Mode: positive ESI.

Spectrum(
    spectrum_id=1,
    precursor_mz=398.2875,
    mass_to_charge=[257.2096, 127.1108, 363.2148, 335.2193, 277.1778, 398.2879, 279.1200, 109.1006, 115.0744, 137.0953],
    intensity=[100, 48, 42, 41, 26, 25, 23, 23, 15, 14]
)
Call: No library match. No formula scored well. Fragments with one fitting formula: 137.0953 C9H13O+, 127.1108 C8H15O+, 115.0744 C6H11O2+, 109.1006 C8H13+. RT = 8.2 min

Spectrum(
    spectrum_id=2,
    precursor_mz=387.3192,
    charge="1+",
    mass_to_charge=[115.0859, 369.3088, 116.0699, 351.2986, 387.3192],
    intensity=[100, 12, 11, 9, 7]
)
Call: [M+H]+ of C21H42N2O4; a weak lead is 3-hydroxyhexadecanoyl ornithine, CCCCCCCCCCCCCC(O)CC(=O)NC(CCCN)C(=O)O or something close to it. Class: Carboxylic acids and derivatives. RT = 8.2 min.
Chance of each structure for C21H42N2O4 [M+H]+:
3-hydroxyhexadecanoyl ornithine, CCCCCCCCCCCCCC(O)CC(=O)NC(CCCN)C(=O)O 0.55
something else 0.45
Peaks:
115.0859 C5H11N2O+
116.0699 C5H10NO2+
351.2986 C21H39N2O2+ (2 H2O lost)
369.3088 C21H41N2O3+ (H2O lost)
387.3192 precursor

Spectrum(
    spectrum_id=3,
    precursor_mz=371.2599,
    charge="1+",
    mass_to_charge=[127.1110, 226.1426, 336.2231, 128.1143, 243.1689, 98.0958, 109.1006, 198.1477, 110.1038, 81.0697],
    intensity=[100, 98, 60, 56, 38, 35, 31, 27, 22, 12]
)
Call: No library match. No formula scored well. Mass differences fit H2O + NH3 to 336.2231. Fragments with one fitting formula: 127.1110 C8H15O+, 109.1006 C8H13+, 98.0958 C6H12N+, 81.0697 C6H9+. RT = 8.3 min

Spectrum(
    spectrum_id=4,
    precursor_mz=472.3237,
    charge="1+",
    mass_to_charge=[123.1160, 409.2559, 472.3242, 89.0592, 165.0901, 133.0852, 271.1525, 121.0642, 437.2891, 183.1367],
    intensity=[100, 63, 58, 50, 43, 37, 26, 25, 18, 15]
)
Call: C25H46NO7+; most likely C25H42O7 as [M+NH4]+. No structure assigned. RT = 8.3 min.
Peaks:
121.0642 C8H9O+
123.1160 C9H15+
165.0901 C10H13O2+
183.1367 C11H19O2+
271.1525 C14H23O5+
409.2559 C23H37O6+ (C2H9NO lost)
472.3242 precursor

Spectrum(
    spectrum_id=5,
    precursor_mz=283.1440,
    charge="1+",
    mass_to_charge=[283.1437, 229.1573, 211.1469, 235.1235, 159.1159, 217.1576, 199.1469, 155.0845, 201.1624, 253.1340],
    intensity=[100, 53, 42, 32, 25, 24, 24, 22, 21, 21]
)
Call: Tentative composition C16H24ClO2+. RT = 8.3 min.
Peaks:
155.0845 C12H11+
159.1159 C12H15+
199.1469 C15H19+ (CH5ClO2 lost)
201.1624 C15H21+ (CH3ClO2 lost)
211.1469 C16H19+ (H5ClO2 lost)
217.1576 C15H21O+ (CH3ClO lost)
229.1573 C16H21O+ (H3ClO lost)
235.1235 C15H20Cl+ (CH4O2 lost)
253.1340 C15H22ClO+ (CH2O lost)
283.1437 precursor

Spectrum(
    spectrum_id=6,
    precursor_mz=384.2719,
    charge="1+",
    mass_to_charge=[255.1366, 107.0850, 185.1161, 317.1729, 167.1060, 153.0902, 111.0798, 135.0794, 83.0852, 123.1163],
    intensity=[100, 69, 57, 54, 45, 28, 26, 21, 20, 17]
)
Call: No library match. Formula candidates: C21H38NO5+ 0.62. Under C21H38NO5+: fragment formulas: 185.1161 C10H17O3+, 167.1060 C10H15O2+, 153.0902 C9H13O2+, 135.0794 C9H11O+, 123.1163 C9H15+, 111.0798 C7H11O+, 107.0850 C8H11+, 83.0852 C6H11+. RT = 8.3 min

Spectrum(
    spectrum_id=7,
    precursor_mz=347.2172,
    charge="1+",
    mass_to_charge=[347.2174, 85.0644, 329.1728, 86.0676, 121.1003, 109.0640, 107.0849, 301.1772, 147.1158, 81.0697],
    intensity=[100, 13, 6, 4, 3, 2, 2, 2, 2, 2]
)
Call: C19H32NaO4+; most likely C19H32O4 as [M+Na]+. No structure assigned. Another ion of the same compound would help confirm this. RT = 8.4 min.
Peaks:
81.0697 C6H9+
85.0644 C5H9O+
107.0849 C8H11+
109.0640 C7H9O+
121.1003 C9H13+
147.1158 C11H15+
347.2174 precursor

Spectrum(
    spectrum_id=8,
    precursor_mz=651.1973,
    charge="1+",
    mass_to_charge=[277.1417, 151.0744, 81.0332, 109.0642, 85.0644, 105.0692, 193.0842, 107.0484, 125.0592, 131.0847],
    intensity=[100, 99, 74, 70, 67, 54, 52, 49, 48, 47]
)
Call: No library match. Formula candidates: C41H31O8+ 0.27. Fragments with one fitting formula: 151.0744 C9H11O2+, 131.0847 C10H11+, 125.0592 C7H9O2+, 109.0642 C7H9O+, 107.0484 C7H7O+, 105.0692 C8H9+, 85.0644 C5H9O+, 81.0332 C5H5O+. RT = 8.5 min

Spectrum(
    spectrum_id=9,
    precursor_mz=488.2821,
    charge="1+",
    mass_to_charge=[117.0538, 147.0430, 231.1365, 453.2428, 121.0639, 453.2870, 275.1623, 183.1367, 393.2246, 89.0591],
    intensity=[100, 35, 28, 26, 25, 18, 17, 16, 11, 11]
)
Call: Tentative composition C24H42NO9+. RT = 8.5 min.
Peaks:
89.0591 C4H9O2+
117.0538 C5H9O3+
121.0639 C8H9O+
147.0430 C9H7O2+
183.1367 C11H19O2+
231.1365 C15H19O2+
393.2246 C22H33O6+ (C2H9NO3 lost)

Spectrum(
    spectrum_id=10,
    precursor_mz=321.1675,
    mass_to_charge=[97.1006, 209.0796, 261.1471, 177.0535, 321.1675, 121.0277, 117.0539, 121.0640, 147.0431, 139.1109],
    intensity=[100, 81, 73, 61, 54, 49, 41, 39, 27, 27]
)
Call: Tentative composition C18H25O5+. RT = 8.6 min.
Peaks:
97.1006 C7H13+
117.0539 C5H9O3+
121.0277 C7H5O2+
121.0640 C8H9O+
139.1109 C9H15O+
147.0431 C9H7O2+
177.0535 C10H9O3+
209.0796 C11H13O4+
261.1471 C16H21O3+ (C2H4O2 lost)
321.1675 precursor

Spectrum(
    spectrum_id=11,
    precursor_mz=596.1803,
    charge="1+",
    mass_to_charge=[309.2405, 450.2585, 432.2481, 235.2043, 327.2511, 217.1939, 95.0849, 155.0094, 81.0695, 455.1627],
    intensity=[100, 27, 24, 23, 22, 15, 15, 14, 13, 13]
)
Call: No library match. No formula scored well. Mass differences fit C2H8NO4P to 455.1627. Fragments with one fitting formula: 95.0849 C7H11+, 81.0695 C6H9+. RT = 8.7 min

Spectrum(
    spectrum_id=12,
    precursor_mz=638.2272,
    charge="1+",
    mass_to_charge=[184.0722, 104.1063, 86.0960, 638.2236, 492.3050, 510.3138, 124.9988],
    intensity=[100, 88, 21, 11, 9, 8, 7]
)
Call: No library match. No formula scored well. Fragments with one fitting formula: 104.1063 C5H14NO+, 86.0960 C5H12N+. Often a marker: 104.1063 (choline); isomers are possible. RT = 8.8 min

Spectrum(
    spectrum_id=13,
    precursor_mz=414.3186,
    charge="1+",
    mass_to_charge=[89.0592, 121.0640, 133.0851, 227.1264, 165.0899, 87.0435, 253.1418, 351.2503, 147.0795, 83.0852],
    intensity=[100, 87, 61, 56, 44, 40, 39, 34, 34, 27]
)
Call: C23H44NO5+; most likely C23H40O5 as [M+NH4]+. No structure assigned. RT = 8.8 min.
Peaks:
83.0852 C6H11+
87.0435 C4H7O2+
121.0640 C8H9O+
147.0795 C10H11O+
165.0899 C10H13O2+
227.1264 C12H19O4+
351.2503 C21H35O4+ (C2H9NO lost)

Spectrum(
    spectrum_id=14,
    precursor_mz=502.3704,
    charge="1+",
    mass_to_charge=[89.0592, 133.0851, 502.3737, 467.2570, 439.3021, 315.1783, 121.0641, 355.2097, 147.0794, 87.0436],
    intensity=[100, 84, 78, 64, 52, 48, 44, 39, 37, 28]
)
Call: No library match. No formula scored well. Fragments with one fitting formula: 133.0851 C6H13O3+, 121.0641 C8H9O+, 89.0592 C4H9O2+, 87.0436 C4H7O2+. Often a marker: 133.0851 (polyethylene glycol unit), 89.0592 (polyethylene glycol unit); isomers are possible. RT = 8.9 min

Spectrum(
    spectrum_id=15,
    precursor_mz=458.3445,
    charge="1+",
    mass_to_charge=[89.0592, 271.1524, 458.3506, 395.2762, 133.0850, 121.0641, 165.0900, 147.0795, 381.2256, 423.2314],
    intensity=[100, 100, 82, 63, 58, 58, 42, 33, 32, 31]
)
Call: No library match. Formula candidates: C25H48NO6+ 0.57. Under C25H48NO6+: peaks explained: 395.2762 C23H39O5+, 271.1524 C14H23O5+, 165.0900 C10H13O2+, 147.0795 C10H11O+, 121.0641 C8H9O+. RT = 8.9 min

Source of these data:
Source given for the study: environmental samples
Instrument: Q Exactive
Preparation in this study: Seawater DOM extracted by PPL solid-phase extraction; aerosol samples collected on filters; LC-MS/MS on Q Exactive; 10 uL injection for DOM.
This injection: extract: PPL solid-phase extraction; setting: BEAST 2018 mesocosm experiment; bloom: 3; material: seawater dissolved organic matter
Dataset: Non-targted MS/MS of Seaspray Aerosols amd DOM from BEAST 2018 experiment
